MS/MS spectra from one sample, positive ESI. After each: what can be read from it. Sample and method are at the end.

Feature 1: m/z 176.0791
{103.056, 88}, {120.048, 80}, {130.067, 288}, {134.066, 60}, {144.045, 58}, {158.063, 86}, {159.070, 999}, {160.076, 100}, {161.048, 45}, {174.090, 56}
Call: Probably not a sample metabolite as such: calcium adduct ion, CaC9H14N+. (p = 0.69). Retention 2.2 min.

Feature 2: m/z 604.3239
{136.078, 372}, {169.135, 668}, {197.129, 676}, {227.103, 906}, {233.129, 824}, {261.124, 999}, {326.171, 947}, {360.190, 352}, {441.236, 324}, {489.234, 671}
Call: [M+H]+ of C29H42N6O8; a weak lead is CC(C)C(N)C(=O)N1CCCC1C(=O)NC(Cc1ccc(O)cc1)C(=O)N1CCCC1C(=O)NC(CCC(N)=O)C(=O)O or something close to it. The selected precursor is its M+1 isotope peak. (p = 0.54). Retention 2.3 min.

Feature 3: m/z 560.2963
{70.069, 26}, {120.083, 52}, {141.103, 173} [C7H13N2O+], {169.098, 296} [C8H13N2O2+], {217.136, 79} [C13H17N2O+], {245.115, 999}, {246.117, 106}, {298.157, 26}, {316.169, 56} [C10H26N3O8+], {392.183, 72}
Call: Ion C24H42N5O10+, likely [M+H]+ of C24H41N5O10; structure open. This scan alone may not settle the call. (p = 0.83). Retention 2.4 min.
Ranked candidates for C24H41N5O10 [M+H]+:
CCC(C)C(NC(=O)C(CCC(=O)O)NC(=O)C(N)C(C)O)C(=O)N1CCCC1C(=O)NC(C(=O)O)C(C)O (in silico): 0.10
CC(C)CC(NC(=O)C(CCC(=O)O)NC(=O)C(N)C(C)O)C(=O)N1CCCC1C(=O)NC(C(=O)O)C(C)O (in silico): 0.06
something else: 0.84

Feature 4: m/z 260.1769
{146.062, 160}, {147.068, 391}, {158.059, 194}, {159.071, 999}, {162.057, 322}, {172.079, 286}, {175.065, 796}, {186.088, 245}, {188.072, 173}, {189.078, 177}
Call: Best ion formula, uncertain: C15H22N3O+. The call may need more than this one scan. Retention 3.3 min.

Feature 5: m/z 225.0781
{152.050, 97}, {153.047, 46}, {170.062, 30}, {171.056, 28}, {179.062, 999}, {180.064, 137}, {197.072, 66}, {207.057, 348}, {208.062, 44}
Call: Best ion formula, uncertain: C12H9N4O+. Retention 3.4 min.

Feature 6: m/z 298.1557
{69.073, 172}, {159.067, 517}, {160.066, 166}, {172.076, 999} [C11H10NO+], {173.073, 207} [C10H9N2O+], {175.065, 178}, {176.075, 178}, {196.074, 270} [C13H10NO+], {210.096, 184}, {296.206, 379}
Call: Best ion formula, uncertain: C17H20N3O2+. (p = 0.58). Retention 4.1 min.

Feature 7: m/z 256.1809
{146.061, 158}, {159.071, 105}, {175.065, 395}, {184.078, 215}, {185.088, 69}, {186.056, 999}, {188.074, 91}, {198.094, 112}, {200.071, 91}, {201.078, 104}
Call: Probably not a sample metabolite as such: calcium adduct ion, CaC12H28N2O+. (p = 0.80). Retention 4.1 min.

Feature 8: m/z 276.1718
{147.068, 92}, {159.069, 341}, {160.072, 116}, {162.057, 89}, {175.064, 999}, {186.092, 105} [C12H12NO+ loss of C3H10N2O], {188.071, 160} [C11H10NO2+ loss of C4H12N2], {202.087, 82} [C12H12NO2+ loss of C3H10N2], {273.205, 238}, {274.184, 980}
Call: Best ion formula, uncertain: C15H22N3O2+. The call may need more than this one scan. (p = 0.51). Retention 4.3 min.
Ranked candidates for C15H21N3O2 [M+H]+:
3-(4-aminobutyl)-6-benzylpiperazine-2,5-dione, NCCCCC1NC(=O)C(Cc2ccccc2)NC1=O: 0.12
something else: 0.88

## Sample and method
Source: Pseudomonas aeruginosa
Acquired on: microTOF LC
Strain: PA14
Extract: ethyl acetate/methanol
Genotype: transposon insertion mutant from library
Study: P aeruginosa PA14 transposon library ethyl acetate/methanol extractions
